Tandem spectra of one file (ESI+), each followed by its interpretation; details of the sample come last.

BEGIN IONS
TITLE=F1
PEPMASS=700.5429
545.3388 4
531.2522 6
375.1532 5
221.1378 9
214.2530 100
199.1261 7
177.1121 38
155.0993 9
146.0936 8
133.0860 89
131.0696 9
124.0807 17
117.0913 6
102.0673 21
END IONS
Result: Low-mass fragments fit 133.0860 C6H13O3+, 117.0913 C6H13O2+. Often a marker: 133.0860 (polyethylene glycol unit); isomers are possible. Elutes at 5.9 min.

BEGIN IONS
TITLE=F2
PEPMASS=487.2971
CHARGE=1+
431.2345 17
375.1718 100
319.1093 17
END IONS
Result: [M+H]+ of C29H43O4P; best candidate, uncertain: CC(C)(C)c1cc2c(c(C(C)(C)C)c1)OP(=O)(O)Oc1c(cc(C(C)(C)C)cc1C(C)(C)C)C2. Likely class: Organic phosphoric acids and derivatives. Estimated probability 0.53. Elutes at 5.9 min.
Possible structures for C29H43O4P [M+H]+ (probability): CC(C)(C)c1cc2c(c(C(C)(C)C)c1)OP(=O)(O)Oc1c(cc(C(C)(C)C)cc1C(C)(C)C)C2, p=53%; CC(C)(C)c1ccc2c(C(C)(C)C)c1Cc1c(C(C)(C)C)ccc(c1C(C)(C)C)OP(=O)(O)O2, p=4%; COP1(=O)Oc2c(cc(C(C)(C)C)cc2C(C)(C)C)-c2cc(C(C)(C)C)cc(C(C)(C)C)c2O1, p=4%; CC(C)(C)c1cc2c(c(C(C)(C)C)c1)Cc1c(cc(C(C)(C)C)cc1C(C)(C)C)OP(=O)(O)O2, p=4%; other, p=35%
Assigned peaks: 431.2345 C25H36O4P+ loss of C4H8; 375.1718 C21H28O4P+ loss of C8H16; 319.1093 C17H20O4P+ loss of C12H24

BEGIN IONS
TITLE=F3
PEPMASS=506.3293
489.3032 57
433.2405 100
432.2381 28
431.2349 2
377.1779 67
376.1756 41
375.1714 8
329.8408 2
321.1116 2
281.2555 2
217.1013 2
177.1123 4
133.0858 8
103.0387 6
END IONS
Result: Tentative formulas, best first: C29H48NO4S+ 0.48; C23H49NNaO9+ 0.48. Precursor loses NH3 to 489.3032. Low-mass fragments fit 133.0858 C6H13O3+, 103.0387 C4H7O3+. Elutes at 6.3 min.

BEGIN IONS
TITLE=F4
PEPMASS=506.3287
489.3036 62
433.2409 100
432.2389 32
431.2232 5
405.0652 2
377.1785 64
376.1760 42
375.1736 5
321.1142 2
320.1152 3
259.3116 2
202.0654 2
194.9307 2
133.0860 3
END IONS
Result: Tentative formulas, best first: C23H49NNaO9+ 0.13. Precursor loses NH3 to 489.3036. Elutes at 6.1 min.

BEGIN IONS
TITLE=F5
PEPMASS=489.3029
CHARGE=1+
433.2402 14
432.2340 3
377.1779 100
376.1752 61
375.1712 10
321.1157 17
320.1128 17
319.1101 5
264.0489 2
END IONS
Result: Best ion formula, uncertain: C29H44O4P+. The selected precursor is its M+2 isotope peak. Elutes at 6.1 min.

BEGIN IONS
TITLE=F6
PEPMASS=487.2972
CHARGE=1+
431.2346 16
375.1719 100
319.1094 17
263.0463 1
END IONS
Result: [M+H]+ of C29H43O4P; best candidate, uncertain: CC(C)(C)c1cc2c(c(C(C)(C)C)c1)OP(=O)(O)Oc1c(cc(C(C)(C)C)cc1C(C)(C)C)C2. Estimated probability 0.54. Elutes at 5.7 min.
Possible structures for C29H43O4P [M+H]+ (probability): CC(C)(C)c1cc2c(c(C(C)(C)C)c1)OP(=O)(O)Oc1c(cc(C(C)(C)C)cc1C(C)(C)C)C2, p=54%; CC(C)(C)c1ccc2c(C(C)(C)C)c1Cc1c(C(C)(C)C)ccc(c1C(C)(C)C)OP(=O)(O)O2, p=4%; COP1(=O)Oc2c(cc(C(C)(C)C)cc2C(C)(C)C)-c2cc(C(C)(C)C)cc(C(C)(C)C)c2O1, p=4%; CC(C)(C)c1cc2c(c(C(C)(C)C)c1)Cc1c(cc(C(C)(C)C)cc1C(C)(C)C)OP(=O)(O)O2, p=4%; other, p=34%
Assigned peaks: 431.2346 C25H36O4P+ loss of C4H8; 375.1719 C21H28O4P+ loss of C8H16; 319.1094 C17H20O4P+ loss of C12H24

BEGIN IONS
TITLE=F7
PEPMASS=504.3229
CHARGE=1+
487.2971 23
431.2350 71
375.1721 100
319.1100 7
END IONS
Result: Best ion formula, uncertain: C29H47NO4P+. Estimated probability 0.59. Elutes at 6.0 min.
Possible structures for C29H43O4P [M+NH4]+ (probability): CC(C)(C)c1cc2c(c(C(C)(C)C)c1)OP(=O)(O)Oc1c(cc(C(C)(C)C)cc1C(C)(C)C)C2, p=47%; other, p=53%
Assigned peaks: 487.2971 C29H44O4P+ loss of NH3; 431.2350 C25H36O4P+ loss of C4H11N; 375.1721 C21H28O4P+ loss of C8H19N; 319.1100 C17H20O4P+ loss of C12H27N

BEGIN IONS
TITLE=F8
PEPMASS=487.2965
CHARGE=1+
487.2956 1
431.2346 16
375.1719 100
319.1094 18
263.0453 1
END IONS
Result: [M+H]+ of C29H43O4P; best candidate, uncertain: CC(C)(C)c1cc2c(c(C(C)(C)C)c1)OP(=O)(O)Oc1c(cc(C(C)(C)C)cc1C(C)(C)C)C2. Likely class: Organic phosphoric acids and derivatives. Estimated probability 0.54. Elutes at 6.2 min.
Possible structures for C29H43O4P [M+H]+ (probability): CC(C)(C)c1cc2c(c(C(C)(C)C)c1)OP(=O)(O)Oc1c(cc(C(C)(C)C)cc1C(C)(C)C)C2, p=54%; CC(C)(C)c1ccc2c(C(C)(C)C)c1Cc1c(C(C)(C)C)ccc(c1C(C)(C)C)OP(=O)(O)O2, p=4%; COP1(=O)Oc2c(cc(C(C)(C)C)cc2C(C)(C)C)-c2cc(C(C)(C)C)cc(C(C)(C)C)c2O1, p=4%; CC(C)(C)c1cc2c(c(C(C)(C)C)c1)Cc1c(cc(C(C)(C)C)cc1C(C)(C)C)OP(=O)(O)O2, p=4%; other, p=34%
Assigned peaks: 487.2956 precursor; 431.2346 C25H36O4P+ loss of C4H8; 375.1719 C21H28O4P+ loss of C8H16; 319.1094 C17H20O4P+ loss of C12H24

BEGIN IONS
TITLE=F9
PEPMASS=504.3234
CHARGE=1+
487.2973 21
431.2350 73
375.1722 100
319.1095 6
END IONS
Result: Best ion formula, uncertain: C29H47NO4P+. Estimated probability 0.59. Elutes at 5.8 min.
Possible structures for C29H43O4P [M+NH4]+ (probability): CC(C)(C)c1cc2c(c(C(C)(C)C)c1)OP(=O)(O)Oc1c(cc(C(C)(C)C)cc1C(C)(C)C)C2, p=47%; other, p=53%
Assigned peaks: 487.2973 C29H44O4P+ loss of NH3; 431.2350 C25H36O4P+ loss of C4H11N; 375.1722 C21H28O4P+ loss of C8H19N; 319.1095 C17H20O4P+ loss of C12H27N

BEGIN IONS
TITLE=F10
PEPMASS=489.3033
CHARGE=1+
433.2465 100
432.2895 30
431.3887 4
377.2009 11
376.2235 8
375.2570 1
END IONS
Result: Best ion formula, uncertain: C29H44O4P+. The selected precursor is its M+2 isotope peak. Elutes at 6.3 min.

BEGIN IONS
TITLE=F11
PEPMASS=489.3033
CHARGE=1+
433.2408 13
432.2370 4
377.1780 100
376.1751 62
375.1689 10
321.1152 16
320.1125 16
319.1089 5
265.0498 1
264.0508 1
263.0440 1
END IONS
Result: Best ion formula, uncertain: C29H44O4P+. The selected precursor is its M+2 isotope peak. Elutes at 6.3 min.

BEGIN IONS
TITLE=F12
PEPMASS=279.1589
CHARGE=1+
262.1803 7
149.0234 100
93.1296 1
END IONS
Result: Likely formula C16H22O4 ([M+H]+, ion C16H23O4+). Estimated probability 0.77. Elutes at 5.9 min.
Possible structures for C16H22O4 [M+H]+ (probability): Dibutyl phthalate, CCCCOC(=O)c1ccccc1C(=O)OCCCC, p=27%; Diisobutyl phthalate, CC(C)COC(=O)c1ccccc1C(=O)OCC(C)C, p=7%; Octyl hydrogen phthalate, CCCCCCCCOC(=O)c1ccccc1C(=O)O, p=6%; other, p=60%
Assigned peaks: 149.0234 C8H5O3+ loss of C8H18O

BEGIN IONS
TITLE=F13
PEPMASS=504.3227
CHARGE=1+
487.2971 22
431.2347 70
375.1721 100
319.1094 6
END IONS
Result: Best ion formula, uncertain: C29H47NO4P+. Estimated probability 0.59. Elutes at 6.2 min.
Possible structures for C29H43O4P [M+NH4]+ (probability): CC(C)(C)c1cc2c(c(C(C)(C)C)c1)OP(=O)(O)Oc1c(cc(C(C)(C)C)cc1C(C)(C)C)C2, p=47%; other, p=53%
Assigned peaks: 487.2971 C29H44O4P+ loss of NH3; 431.2347 C25H36O4P+ loss of C4H11N; 375.1721 C21H28O4P+ loss of C8H19N; 319.1094 C17H20O4P+ loss of C12H27N

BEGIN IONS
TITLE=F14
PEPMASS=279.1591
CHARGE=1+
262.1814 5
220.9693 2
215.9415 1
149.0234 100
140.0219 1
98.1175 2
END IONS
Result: Likely formula C16H22O4 ([M+H]+, ion C16H23O4+). Likely class: Benzene and substituted derivatives. Estimated probability 0.98. Elutes at 5.7 min.
Possible structures for C16H22O4 [M+H]+ (probability): Dibutyl phthalate, CCCCOC(=O)c1ccccc1C(=O)OCCCC, p=30%; Diisobutyl phthalate, CC(C)COC(=O)c1ccccc1C(=O)OCC(C)C, p=11%; MEHP, CCCCC(CC)COC(=O)c1ccccc1C(=O)O, p=7%; Octyl hydrogen phthalate, CCCCCCCCOC(=O)c1ccccc1C(=O)O, p=5%; other, p=47%
Assigned peaks: 149.0234 C8H5O3+ loss of C8H18O

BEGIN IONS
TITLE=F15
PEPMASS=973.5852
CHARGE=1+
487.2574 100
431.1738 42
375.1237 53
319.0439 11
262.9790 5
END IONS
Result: Best ion formula, uncertain: C58H87O8P2+. A better scan would help confirm this. Estimated probability 0.82. Elutes at 6.1 min.
Possible structures for C29H43O4P [2M+H]+ (probability): CC(C)(C)c1cc2c(c(C(C)(C)C)c1)OP(=O)(O)Oc1c(cc(C(C)(C)C)cc1C(C)(C)C)C2, p=30%; other, p=70%
Assigned peaks: 487.2574 C21H45O8P2+; 431.1738 C20H33O6P2+; 375.1237 C23H19O5+

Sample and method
Sample origin: Homo sapiens
MS platform: LTQ Orbitrap Velos
Time: 48 h post infection
Method: positive ion mode lipidomics, LC-MS/MS
Treatment: Zika virus infection
Strain: Huh7 cell line
Material: cultured cells (lipid extract)
Title: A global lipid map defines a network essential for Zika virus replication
Tags: lipidomics, Zika virus
Repository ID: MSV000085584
